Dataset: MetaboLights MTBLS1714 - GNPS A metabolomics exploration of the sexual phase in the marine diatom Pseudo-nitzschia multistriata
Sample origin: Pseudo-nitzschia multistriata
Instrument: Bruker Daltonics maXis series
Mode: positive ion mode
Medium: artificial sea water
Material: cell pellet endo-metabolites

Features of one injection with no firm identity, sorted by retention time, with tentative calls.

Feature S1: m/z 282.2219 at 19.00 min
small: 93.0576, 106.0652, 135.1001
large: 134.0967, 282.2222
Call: Tentatively DBDPA, CC(C)(C)c1ccc(Nc2ccc(C(C)(C)C)cc2)cc1 or a related isomer (C20H27N, [M+H]+). Confidence 0.69.
Possible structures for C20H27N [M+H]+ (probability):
- DBDPA, CC(C)(C)c1ccc(Nc2ccc(C(C)(C)C)cc2)cc1, p=45%
- N-phenyl-4-(2,4,4-trimethylpentan-2-yl)aniline, CC(C)(C)CC(C)(C)c1ccc(Nc2ccccc2)cc1, p=4%
- CC(C)(C)c1ccc(CC(C)(C)c2ccc(N)cc2)cc1 (in silico), p=3%
- other, p=48%
Peaks:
- 106.0652 C7H8N+
- 134.0967 C9H12N+
- 282.2222 precursor

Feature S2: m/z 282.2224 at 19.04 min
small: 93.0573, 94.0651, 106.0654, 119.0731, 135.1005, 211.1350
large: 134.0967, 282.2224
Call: Tentatively N-phenyl-4-(2,4,4-trimethylpentan-2-yl)aniline, CC(C)(C)CC(C)(C)c1ccc(Nc2ccccc2)cc1 (C20H27N, [M+H]+). Likely class: Benzene and substituted derivatives. Confidence 0.56.
Possible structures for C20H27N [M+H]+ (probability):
- N-phenyl-4-(2,4,4-trimethylpentan-2-yl)aniline, CC(C)(C)CC(C)(C)c1ccc(Nc2ccccc2)cc1, p=56%
- DBDPA, CC(C)(C)c1ccc(Nc2ccc(C(C)(C)C)cc2)cc1, p=10%
- 4-(2-methylheptan-2-yl)-N-phenylaniline, CCCCCC(C)(C)c1ccc(Nc2ccccc2)cc1, p=6%
- other, p=28%
Peaks:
- 94.0651 C6H8N+
- 106.0654 C7H8N+
- 134.0967 C9H12N+
- 282.2224 precursor

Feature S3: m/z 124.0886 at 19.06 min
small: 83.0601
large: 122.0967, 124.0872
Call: Best ion formula, uncertain: C6H10N3+.

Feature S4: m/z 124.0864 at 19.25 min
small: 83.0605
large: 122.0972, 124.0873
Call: C6H10N3+; most likely C6H9N3 as [M+H]+. No structure assigned.

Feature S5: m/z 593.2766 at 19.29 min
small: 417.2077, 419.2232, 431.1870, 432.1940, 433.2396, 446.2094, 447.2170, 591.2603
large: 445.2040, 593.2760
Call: C35H37N4O5+; most likely C35H36N4O5 as [M+H]+. No structure assigned. Confidence 0.80.

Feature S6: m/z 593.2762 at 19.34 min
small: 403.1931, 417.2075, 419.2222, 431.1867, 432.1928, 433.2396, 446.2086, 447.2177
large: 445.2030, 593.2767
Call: C35H37N4O5+; most likely C35H36N4O5 as [M+H]+. No structure assigned. Likely class: Tetrapyrroles and derivatives. Confidence 0.82.
Peaks:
- 432.1928 C25H26N3O4+
- 446.2086 C26H28N3O4+
- 593.2767 precursor

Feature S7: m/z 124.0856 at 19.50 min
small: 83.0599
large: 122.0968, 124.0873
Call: C6H10N3+; most likely C6H9N3 as [M+H]+. No structure assigned.

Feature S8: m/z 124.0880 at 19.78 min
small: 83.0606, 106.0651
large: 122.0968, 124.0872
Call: C6H10N3+; most likely C6H9N3 as [M+H]+. No structure assigned.
